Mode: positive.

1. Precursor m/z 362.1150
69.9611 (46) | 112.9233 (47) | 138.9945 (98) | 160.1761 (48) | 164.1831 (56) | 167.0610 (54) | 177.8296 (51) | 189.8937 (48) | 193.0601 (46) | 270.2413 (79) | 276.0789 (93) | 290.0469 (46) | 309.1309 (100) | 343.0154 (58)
Tentative composition C19H21ClNO4+. RT 455 s.

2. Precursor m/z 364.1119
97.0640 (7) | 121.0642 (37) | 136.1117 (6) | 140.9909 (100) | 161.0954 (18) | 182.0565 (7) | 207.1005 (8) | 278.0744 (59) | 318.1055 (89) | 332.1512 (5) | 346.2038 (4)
Tentative composition C19H21ClNO4+. What was isolated is the M+2 isotope of that ion. RT 457 s.

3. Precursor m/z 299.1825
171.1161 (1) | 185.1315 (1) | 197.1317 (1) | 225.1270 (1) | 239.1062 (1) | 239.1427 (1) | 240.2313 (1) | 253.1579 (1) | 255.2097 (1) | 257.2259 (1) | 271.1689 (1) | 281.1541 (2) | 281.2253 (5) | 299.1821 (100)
Low-mass fragments fit 171.1161 C13H15+. RT 459 s.

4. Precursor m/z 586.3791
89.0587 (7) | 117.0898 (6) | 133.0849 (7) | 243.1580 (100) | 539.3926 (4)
Likely formula C27H52O12 ([M+NH4]+, ion C27H56NO12+). Confidence 0.81. RT 462 s.
Assigned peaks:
  243.1580 C13H23O4+
  133.0849 C6H13O3+
  117.0898 C6H13O2+
  89.0587 C4H9O2+

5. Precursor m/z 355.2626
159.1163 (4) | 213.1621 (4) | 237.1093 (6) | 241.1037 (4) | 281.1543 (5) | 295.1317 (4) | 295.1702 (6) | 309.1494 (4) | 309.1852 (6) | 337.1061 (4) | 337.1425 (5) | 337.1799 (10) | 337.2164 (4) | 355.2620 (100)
Tentative composition C24H35O2+. A better scan would help confirm this. RT 462 s.

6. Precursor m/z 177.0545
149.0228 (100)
Tentatively Monoethyl phthalate, CCOC(=O)c1ccccc1C(=O)O (C10H10O4, [M+H-H2O]+). Confidence 0.63. RT 465 s.
Candidates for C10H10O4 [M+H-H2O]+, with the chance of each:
  Monoethyl phthalate, CCOC(=O)c1ccccc1C(=O)O 0.63
  none of these 0.37
Assigned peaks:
  149.0228 C8H5O3+

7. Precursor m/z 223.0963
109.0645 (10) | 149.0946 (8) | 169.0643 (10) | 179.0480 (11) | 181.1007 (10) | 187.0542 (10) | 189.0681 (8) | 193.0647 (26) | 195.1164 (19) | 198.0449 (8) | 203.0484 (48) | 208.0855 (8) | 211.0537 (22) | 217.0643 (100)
Ion formula C12H15O4+; adduct and structure open. A better scan would help confirm this. RT 466 s.

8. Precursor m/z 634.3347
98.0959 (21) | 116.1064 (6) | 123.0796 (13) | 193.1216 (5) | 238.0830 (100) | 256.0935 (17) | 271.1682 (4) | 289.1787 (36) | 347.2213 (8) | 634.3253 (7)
Low-mass fragments fit 123.0796 C8H11O+, 116.1064 C6H14NO+, 98.0959 C6H12N+. Tentative formulas, best first: C30H53NO11P+ (score 0.44, explains 93%); C35H49NNaO8+ (score 0.24, explains 93%). RT 468 s.

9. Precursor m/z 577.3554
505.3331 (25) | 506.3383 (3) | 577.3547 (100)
Likely formula C27H54O11 ([M+Na]+, ion C27H54NaO11+). Another ion of the same compound would help confirm this. Confidence 0.90. RT 471 s.

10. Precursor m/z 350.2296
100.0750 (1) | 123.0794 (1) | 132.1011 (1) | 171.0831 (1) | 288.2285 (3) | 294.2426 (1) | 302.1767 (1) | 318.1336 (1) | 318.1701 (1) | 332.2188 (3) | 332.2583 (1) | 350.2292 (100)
Tentative composition C18H33NNaO4+. Confidence 0.65. RT 472 s.
Assigned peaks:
  350.2292 C18H33NNaO4+ precursor
  332.2188 C18H31NNaO3+
  288.2285 C17H31NNaO+
  132.1011 C6H14NO2+
  123.0794 C8H11O+
  100.0750 C5H10NO+

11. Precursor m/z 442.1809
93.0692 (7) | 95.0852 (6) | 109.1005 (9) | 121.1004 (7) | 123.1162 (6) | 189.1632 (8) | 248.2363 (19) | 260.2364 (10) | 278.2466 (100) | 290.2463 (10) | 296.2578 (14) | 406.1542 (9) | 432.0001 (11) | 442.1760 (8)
Low-mass fragments fit 123.1162 C9H15+, 121.1004 C9H13+, 109.1005 C8H13+, 95.0852 C7H11+, 93.0692 C7H9+. Tentative formulas, best first: C21H33NO5PS+ (score 0.11, explains 80%). RT 476 s.

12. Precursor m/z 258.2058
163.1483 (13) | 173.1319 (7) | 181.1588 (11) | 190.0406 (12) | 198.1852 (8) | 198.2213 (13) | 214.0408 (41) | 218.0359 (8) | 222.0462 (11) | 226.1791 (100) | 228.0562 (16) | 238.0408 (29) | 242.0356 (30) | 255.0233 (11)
Tentative composition C14H28NO3+. A better scan would help confirm this. RT 479 s.

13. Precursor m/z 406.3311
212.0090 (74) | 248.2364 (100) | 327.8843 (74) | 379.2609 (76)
Likely formula C25H43NO3 ([M+H]+, ion C25H44NO3+). RT 480 s.

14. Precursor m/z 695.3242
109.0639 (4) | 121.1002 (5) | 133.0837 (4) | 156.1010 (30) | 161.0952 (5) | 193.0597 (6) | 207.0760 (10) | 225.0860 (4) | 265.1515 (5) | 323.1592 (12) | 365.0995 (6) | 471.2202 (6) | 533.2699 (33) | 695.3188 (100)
Tentative composition C33H52NaO14+. A better scan would help confirm this. Confidence 0.75. RT 482 s.
Assigned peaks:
  695.3188 C33H52NaO14+ precursor
  533.2699 C27H42NaO9+
  471.2202 C23H35O10+
  365.0995 C21H17O6+
  323.1592 C19H24NaO3+
  161.0952 C11H13O+
  121.1002 C9H13+
  109.0639 C7H9O+

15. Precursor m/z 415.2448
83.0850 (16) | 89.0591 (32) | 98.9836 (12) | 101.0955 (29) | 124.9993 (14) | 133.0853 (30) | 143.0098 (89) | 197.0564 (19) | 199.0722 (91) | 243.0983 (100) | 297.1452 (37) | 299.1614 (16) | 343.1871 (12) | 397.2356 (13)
Likely formula C18H39O8P ([M+H]+, ion C18H40O8P+). Confidence 0.97. RT 484 s.
Candidates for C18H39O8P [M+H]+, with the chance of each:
  bis(2-butoxyethyl) 2-(3-hydroxybutoxy)ethyl phosphate, CCCCOCCOP(=O)(OCCOCCCC)OCCOCCC(C)O 0.24
  bis(2-butoxyethyl) 2-(4-hydroxybutoxy)ethyl phosphate, CCCCOCCOP(=O)(OCCOCCCC)OCCOCCCCO 0.10
  bis(2-butoxyethyl) 2-(2-hydroxybutoxy)ethyl phosphate, CCCCOCCOP(=O)(OCCOCCCC)OCCOCC(O)CC (in silico) 0.05
  none of these 0.61
Assigned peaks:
  343.1871 C14H32O7P+
  299.1614 C12H28O6P+
  297.1452 C12H26O6P+
  243.0983 C8H20O6P+
  199.0722 C6H16O5P+
  197.0564 C6H14O5P+
  143.0098 C2H8O5P+
  133.0853 C6H13O3+
  124.9993 C2H6O4P+
  101.0955 C6H13O+
  98.9836 H4O4P+
  89.0591 C4H9O2+
  83.0850 C6H11+

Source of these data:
Source given for the study: environmental samples
Instrument: LTQ Orbitrap Elite
Sample metadata: latitude and longitude as deposited: 32.58 N, 117.14 W; setting: pier ocean water; site: Imperial Beach; material: seawater or river water; method: LC-MS/MS positive mode, LTQ Orbitrap Elite; extract: PPL solid-phase extraction
Data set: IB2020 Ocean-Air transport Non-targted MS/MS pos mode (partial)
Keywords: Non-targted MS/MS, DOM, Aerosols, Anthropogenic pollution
